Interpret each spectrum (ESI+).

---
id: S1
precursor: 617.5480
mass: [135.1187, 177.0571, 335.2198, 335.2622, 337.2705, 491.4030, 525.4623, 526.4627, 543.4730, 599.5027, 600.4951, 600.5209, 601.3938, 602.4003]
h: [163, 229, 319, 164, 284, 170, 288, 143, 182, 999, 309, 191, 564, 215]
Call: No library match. No formula scored well. Mass differences fit NH3 to 600.5209. Observed at 385 s.

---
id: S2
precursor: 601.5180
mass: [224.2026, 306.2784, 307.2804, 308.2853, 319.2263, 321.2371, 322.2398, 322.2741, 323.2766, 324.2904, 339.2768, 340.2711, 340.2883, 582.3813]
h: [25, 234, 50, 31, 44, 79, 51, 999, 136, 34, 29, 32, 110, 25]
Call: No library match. Ranked ion formulas (unconfirmed): C34H69N2O6+ (48% of fragment height). Observed at 377 s.

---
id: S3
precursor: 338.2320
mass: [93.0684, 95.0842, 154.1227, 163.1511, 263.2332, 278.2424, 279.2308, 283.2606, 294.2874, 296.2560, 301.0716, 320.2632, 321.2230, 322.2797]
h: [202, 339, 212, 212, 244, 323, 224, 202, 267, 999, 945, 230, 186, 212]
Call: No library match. No formula scored well. Observed at 378 s.

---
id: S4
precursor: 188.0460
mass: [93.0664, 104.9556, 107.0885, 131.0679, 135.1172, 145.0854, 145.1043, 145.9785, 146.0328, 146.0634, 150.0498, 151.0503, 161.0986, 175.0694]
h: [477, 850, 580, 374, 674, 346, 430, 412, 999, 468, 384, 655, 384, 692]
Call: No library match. No formula scored well. Observed at 361 s.

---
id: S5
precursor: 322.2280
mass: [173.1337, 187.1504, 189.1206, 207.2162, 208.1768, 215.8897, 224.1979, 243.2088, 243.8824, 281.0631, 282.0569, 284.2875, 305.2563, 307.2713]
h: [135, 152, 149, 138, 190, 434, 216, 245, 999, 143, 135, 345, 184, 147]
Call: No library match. No formula scored well. Low-mass fragments fit 173.1337 C13H17+. Observed at 368 s.

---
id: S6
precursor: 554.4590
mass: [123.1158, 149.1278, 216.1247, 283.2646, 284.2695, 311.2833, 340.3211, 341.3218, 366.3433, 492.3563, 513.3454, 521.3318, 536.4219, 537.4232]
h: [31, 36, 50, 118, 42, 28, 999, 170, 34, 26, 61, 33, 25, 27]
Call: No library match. Ranked ion formulas (unconfirmed): C36H60NO3+ (44% of fragment height). Top candidate: [M+H]+ of C36H59NO3. If C36H60NO3+: fragment formulas: 340.3211 C21H42NO2+, 283.2646 C18H35O2+. Observed at 367 s.

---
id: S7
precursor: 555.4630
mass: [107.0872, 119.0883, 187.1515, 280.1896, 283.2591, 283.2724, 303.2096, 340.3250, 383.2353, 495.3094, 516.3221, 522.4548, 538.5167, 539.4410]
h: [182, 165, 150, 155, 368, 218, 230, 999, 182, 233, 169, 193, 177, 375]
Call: Ion formula probably C33H63O6+. Much of the strong signal is not assigned to this ion. Observed at 368 s.

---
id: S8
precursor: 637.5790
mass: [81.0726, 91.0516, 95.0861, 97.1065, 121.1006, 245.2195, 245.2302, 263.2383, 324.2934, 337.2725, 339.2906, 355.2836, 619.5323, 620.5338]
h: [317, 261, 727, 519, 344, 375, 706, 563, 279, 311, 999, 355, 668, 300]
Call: Ion formula probably C40H77O5+. Observed at 392 s.

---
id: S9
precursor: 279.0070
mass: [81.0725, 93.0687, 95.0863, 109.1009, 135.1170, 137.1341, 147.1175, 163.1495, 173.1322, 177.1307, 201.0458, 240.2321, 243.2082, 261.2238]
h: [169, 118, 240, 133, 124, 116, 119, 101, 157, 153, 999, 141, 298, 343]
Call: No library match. No formula scored well. Observed at 377 s.

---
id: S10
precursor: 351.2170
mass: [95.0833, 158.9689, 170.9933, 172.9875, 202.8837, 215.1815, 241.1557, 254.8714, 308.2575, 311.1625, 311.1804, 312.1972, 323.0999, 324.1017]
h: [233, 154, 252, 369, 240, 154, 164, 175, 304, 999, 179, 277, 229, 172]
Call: Ion formula probably C20H31O5+. Observed at 358 s.

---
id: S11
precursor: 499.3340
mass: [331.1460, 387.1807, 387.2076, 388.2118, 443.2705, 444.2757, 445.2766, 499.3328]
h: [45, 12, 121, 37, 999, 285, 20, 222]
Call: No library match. Ranked ion formulas (unconfirmed): C33H43N2O2+ (67% of fragment height). Mass differences fit C4H8 to 443.2705. Observed at 372 s.

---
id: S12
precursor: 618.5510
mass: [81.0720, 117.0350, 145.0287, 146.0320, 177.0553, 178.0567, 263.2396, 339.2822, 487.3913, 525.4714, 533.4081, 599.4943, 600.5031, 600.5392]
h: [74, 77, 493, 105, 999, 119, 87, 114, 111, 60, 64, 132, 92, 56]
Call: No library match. Ranked ion formulas (unconfirmed): C36H76NO4S+ (37% of fragment height). Observed at 392 s.

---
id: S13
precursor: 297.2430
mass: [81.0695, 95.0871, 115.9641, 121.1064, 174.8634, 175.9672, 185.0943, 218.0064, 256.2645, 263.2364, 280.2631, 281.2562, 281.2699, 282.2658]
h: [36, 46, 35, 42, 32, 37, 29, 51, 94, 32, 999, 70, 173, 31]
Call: Ion formula probably C18H33O3+. This scan alone may not settle the call. Observed at 374 s.

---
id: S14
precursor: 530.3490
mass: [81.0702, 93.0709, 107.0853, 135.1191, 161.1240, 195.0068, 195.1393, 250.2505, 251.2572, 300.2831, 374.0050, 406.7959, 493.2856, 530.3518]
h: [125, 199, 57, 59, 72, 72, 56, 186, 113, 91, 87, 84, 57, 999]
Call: Ion formula probably C31H48NO6+. Observed at 371 s.

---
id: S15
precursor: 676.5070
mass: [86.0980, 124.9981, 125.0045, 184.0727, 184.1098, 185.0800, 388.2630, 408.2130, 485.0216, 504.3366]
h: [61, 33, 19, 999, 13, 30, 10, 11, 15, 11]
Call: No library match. Ranked ion formulas (unconfirmed): C42H66N3O4+ (73% of fragment height). Observed at 362 s.

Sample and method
Source: Lecanicillium psalliotae
Acquired on: Xevo TQ MS
Strain: H35
Medium: brown rice
Project: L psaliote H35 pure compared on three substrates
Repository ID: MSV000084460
